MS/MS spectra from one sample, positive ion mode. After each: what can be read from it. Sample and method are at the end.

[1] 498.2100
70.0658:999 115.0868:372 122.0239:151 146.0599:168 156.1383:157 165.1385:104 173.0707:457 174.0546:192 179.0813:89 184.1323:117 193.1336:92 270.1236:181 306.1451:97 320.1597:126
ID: By mass alone: 115.0868 C5H11N2O+, 70.0658 C4H8N+. Commonly read as 70.0658 (proline immonium), though other structures fit. Elutes at 13.9 min.

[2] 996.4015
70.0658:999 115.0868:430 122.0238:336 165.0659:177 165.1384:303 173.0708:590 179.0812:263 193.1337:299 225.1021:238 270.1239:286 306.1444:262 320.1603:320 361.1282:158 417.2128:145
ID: By mass alone: 115.0868 C5H11N2O+, 70.0658 C4H8N+. Commonly read as 70.0658 (proline immonium), though other structures fit. Elutes at 13.9 min.

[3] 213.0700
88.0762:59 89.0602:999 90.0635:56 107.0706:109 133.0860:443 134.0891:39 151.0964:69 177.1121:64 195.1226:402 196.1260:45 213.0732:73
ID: By mass alone: 88.0762 C4H10NO+. Elutes at 14.0 min.

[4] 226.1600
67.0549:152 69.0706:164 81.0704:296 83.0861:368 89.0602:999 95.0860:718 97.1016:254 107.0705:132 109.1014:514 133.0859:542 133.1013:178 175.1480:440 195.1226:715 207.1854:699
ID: By mass alone: 133.1013 C10H13+, 95.0860 C7H11+, 81.0704 C6H9+, 69.0706 C5H9+, 67.0549 C5H7+. Elutes at 14.0 min.

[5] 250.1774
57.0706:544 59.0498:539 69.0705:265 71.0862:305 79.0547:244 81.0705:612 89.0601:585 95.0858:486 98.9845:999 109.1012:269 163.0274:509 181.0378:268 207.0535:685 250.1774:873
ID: Composition C13H25NNaO2+; not identified further. Another ion of the same compound would help confirm this. Confidence 0.97. Elutes at 14.0 min.
Peaks: 57.0706 C4H9+; 59.0498 C3H7O+; 69.0705 C5H9+; 71.0862 C5H11+; 79.0547 C6H7+; 81.0705 C6H9+; 95.0858 C7H11+; 109.1012 C8H13+; 250.1774 C13H25NNaO2+ (precursor)

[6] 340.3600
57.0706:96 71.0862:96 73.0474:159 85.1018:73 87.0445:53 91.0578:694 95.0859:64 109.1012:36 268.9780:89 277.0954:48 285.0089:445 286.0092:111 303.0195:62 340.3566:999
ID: By mass alone: 109.1012 C8H13+, 95.0859 C7H11+, 87.0445 C4H7O2+, 85.1018 C6H13+, 71.0862 C5H11+, 57.0706 C4H9+. Elutes at 14.0 min.

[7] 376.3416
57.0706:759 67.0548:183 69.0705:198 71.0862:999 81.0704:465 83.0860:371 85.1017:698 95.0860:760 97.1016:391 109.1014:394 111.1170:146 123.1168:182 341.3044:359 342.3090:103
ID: Probably MG 18:0, C21H42O4, as [M+NH4]+. Confidence 0.86. Elutes at 14.0 min.
Peaks: 57.0706 C4H9+; 67.0548 C5H7+; 69.0705 C5H9+; 71.0862 C5H11+; 81.0704 C6H9+; 83.0860 C6H11+; 85.1017 C6H13+; 95.0860 C7H11+; 97.1016 C7H13+; 109.1014 C8H13+; 111.1170 C8H15+; 123.1168 C9H15+

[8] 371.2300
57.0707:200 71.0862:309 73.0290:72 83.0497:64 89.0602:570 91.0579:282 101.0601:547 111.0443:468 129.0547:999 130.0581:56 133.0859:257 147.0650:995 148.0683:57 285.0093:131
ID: By mass alone: 129.0547 C6H9O3+, 111.0443 C6H7O2+, 101.0601 C5H9O2+, 89.0602 C4H9O2+, 83.0497 C5H7O+, 73.0290 C3H5O2+, 71.0862 C5H11+. Commonly read as 89.0602 (polyethylene glycol unit), though other structures fit. Elutes at 14.0 min.

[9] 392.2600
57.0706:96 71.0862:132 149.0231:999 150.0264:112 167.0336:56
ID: By mass alone: 71.0862 C5H11+, 57.0706 C4H9+. Elutes at 14.1 min.

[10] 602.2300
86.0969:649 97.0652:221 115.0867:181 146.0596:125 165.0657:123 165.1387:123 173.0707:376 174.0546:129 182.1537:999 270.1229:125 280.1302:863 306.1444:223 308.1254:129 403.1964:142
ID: By mass alone: 165.1387 C10H17N2+, 115.0867 C5H11N2O+, 97.0652 C6H9O+, 86.0969 C5H12N+. Commonly read as 86.0969 (leucine or isoleucine immonium), though other structures fit. Elutes at 14.1 min.

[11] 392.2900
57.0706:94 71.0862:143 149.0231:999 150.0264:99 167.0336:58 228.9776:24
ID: By mass alone: 71.0862 C5H11+, 57.0706 C4H9+. Elutes at 14.2 min.

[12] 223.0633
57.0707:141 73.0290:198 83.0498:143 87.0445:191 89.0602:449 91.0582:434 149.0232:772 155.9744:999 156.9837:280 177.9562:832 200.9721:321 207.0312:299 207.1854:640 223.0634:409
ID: Tentative composition C8H15O5S+. This spectrum alone may not be enough to confirm it. Some main peaks are unassigned, so the spectrum may be mixed. Elutes at 14.2 min.

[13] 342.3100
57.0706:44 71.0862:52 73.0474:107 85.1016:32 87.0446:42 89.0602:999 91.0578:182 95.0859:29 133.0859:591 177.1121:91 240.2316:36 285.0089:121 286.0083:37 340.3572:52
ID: By mass alone: 89.0602 C4H9O2+, 71.0862 C5H11+. Commonly read as 89.0602 (polyethylene glycol unit), though other structures fit. Elutes at 14.2 min.

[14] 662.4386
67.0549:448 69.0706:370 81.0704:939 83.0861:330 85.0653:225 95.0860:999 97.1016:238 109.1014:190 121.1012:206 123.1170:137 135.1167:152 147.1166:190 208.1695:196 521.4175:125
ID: Likely formula C34H64NO9P ([M+H]+, ion C34H65NO9P+). Confidence 0.71. Elutes at 14.3 min.
Peaks: 67.0549 C5H7+; 69.0706 C5H9+; 81.0704 C6H9+; 83.0861 C6H11+; 85.0653 C5H9O+; 95.0860 C7H11+; 97.1016 C7H13+; 109.1014 C8H13+; 121.1012 C9H13+; 123.1170 C9H15+; 135.1167 C10H15+; 147.1166 C11H15+; 208.1695 C13H22NO+

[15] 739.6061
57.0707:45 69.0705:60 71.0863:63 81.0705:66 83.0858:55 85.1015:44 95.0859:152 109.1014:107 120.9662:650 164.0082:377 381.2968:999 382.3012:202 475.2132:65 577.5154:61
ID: Composition C42H84NaO8+; not identified further. Elutes at 14.3 min.

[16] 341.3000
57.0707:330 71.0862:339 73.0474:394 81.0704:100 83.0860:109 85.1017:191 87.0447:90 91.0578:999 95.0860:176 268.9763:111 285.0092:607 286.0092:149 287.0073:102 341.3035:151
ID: By mass alone: 95.0860 C7H11+, 87.0447 C4H7O2+, 85.1017 C6H13+, 83.0860 C6H11+, 81.0704 C6H9+, 71.0862 C5H11+. Elutes at 14.3 min.

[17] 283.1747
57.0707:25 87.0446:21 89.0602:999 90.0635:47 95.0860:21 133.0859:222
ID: Tentatively Hexaethylene glycol, OCCOCCOCCOCCOCCOCCO (C12H26O7, [M+H]+). Confidence 0.55. Elutes at 14.3 min.
Possible structures for C12H26O7 [M+H]+ (probability): Hexaethylene glycol, OCCOCCOCCOCCOCCOCCO, p=55%; other, p=45%
Peaks: 89.0602 C4H9O2+; 133.0859 C6H13O3+

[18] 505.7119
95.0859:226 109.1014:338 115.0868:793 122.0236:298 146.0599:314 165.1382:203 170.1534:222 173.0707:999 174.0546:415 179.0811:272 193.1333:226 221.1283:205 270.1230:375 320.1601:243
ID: By mass alone: 115.0868 C5H11N2O+, 109.1014 C8H13+, 95.0859 C7H11+. Elutes at 14.4 min.

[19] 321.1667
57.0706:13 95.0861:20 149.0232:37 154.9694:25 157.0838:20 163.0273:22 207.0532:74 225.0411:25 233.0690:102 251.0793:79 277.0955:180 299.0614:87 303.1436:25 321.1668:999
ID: Tentative composition C16H26NaO5+. This spectrum alone may not be enough to confirm it. Elutes at 14.4 min.

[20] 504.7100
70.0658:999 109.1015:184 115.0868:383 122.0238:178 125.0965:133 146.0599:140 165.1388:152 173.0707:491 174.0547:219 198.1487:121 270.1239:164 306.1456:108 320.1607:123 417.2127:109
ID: By mass alone: 165.1388 C10H17N2+, 125.0965 C8H13O+, 115.0868 C5H11N2O+, 109.1015 C8H13+, 70.0658 C4H8N+. Commonly read as 70.0658 (proline immonium), though other structures fit. Elutes at 14.4 min.

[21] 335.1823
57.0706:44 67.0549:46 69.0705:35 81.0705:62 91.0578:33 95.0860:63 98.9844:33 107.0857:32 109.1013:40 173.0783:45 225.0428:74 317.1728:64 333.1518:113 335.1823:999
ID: Tentative composition C17H28NaO5+. This spectrum alone may not be enough to confirm it. Confidence 0.66. Elutes at 14.4 min.
Possible structures for C17H28O5 [M+Na]+ (probability): Arteether, CCOC1OC2OC3(C)CCC4C(C)CCC(C1C)C24OO3, p=6%; C=CCC1(C)C2OC(C)(C)OC2OC1(C)C1COC(C)(C)O1, p=4%; other, p=90%
Peaks: 57.0706 C4H9+; 67.0549 C5H7+; 69.0705 C5H9+; 81.0705 C6H9+; 95.0860 C7H11+; 107.0857 C8H11+; 109.1013 C8H13+; 173.0783 C6H14NaO4+; 317.1728 C17H26NaO4+; 335.1823 C17H28NaO5+ (precursor)

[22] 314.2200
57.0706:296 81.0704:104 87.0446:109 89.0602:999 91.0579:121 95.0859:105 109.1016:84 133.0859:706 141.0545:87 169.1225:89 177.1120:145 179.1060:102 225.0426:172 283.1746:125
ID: By mass alone: 109.1016 C8H13+, 95.0859 C7H11+, 89.0602 C4H9O2+, 87.0446 C4H7O2+, 81.0704 C6H9+, 57.0706 C4H9+. Commonly read as 89.0602 (polyethylene glycol unit), though other structures fit. Elutes at 14.4 min.

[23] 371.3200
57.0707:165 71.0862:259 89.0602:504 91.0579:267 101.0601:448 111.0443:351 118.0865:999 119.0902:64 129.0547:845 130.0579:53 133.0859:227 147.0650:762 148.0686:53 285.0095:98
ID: By mass alone: 133.0859 C6H13O3+, 129.0547 C6H9O3+, 118.0865 C5H12NO2+, 111.0443 C6H7O2+, 101.0601 C5H9O2+, 89.0602 C4H9O2+, 71.0862 C5H11+. Commonly read as 133.0859 (polyethylene glycol unit), 89.0602 (polyethylene glycol unit), though other structures fit. Elutes at 14.4 min.

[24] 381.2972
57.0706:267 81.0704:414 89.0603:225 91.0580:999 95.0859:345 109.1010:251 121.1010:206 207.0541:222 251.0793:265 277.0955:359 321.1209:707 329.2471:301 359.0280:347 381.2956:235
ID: Composition C21H42NaO4+; not identified further. Another ion of the same compound would help confirm this. Some main peaks are unassigned, so the spectrum may be mixed. Elutes at 14.5 min.

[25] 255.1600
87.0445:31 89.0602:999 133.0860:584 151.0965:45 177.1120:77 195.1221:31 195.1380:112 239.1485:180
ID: By mass alone: 133.0860 C6H13O3+, 89.0602 C4H9O2+. Commonly read as 133.0860 (polyethylene glycol unit), 89.0602 (polyethylene glycol unit), though other structures fit. Elutes at 14.5 min.

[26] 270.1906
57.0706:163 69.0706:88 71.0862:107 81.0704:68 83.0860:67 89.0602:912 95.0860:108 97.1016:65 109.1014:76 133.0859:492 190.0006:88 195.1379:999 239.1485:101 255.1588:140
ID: Mass differences fit CH5N to 239.1485. By mass alone: 109.1014 C8H13+, 97.1016 C7H13+, 95.0860 C7H11+, 83.0860 C6H11+, 81.0704 C6H9+, 71.0862 C5H11+, 69.0706 C5H9+. Elutes at 14.5 min.

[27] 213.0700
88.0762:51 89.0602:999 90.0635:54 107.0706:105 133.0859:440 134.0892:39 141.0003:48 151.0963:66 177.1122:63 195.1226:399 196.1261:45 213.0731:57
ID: By mass alone: 88.0762 C4H10NO+. Elutes at 14.6 min.

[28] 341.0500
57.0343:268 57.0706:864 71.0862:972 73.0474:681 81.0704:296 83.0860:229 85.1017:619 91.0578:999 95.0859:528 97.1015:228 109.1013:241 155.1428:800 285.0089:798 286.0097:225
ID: By mass alone: 109.1013 C8H13+, 97.1015 C7H13+, 95.0859 C7H11+, 85.1017 C6H13+, 83.0860 C6H11+, 81.0704 C6H9+, 71.0862 C5H11+, 57.0706 C4H9+. Elutes at 14.6 min.

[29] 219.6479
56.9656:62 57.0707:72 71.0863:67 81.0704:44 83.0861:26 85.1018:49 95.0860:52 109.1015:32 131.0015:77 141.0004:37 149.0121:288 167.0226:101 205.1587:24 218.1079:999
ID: Unassigned. Elutes at 14.6 min.

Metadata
Species: Theonella swinhoei
Acquired on: Q Exactive
Preparation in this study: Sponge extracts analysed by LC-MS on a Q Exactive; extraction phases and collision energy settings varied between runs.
Dataset: Theonella swinhoei (white chemotype)
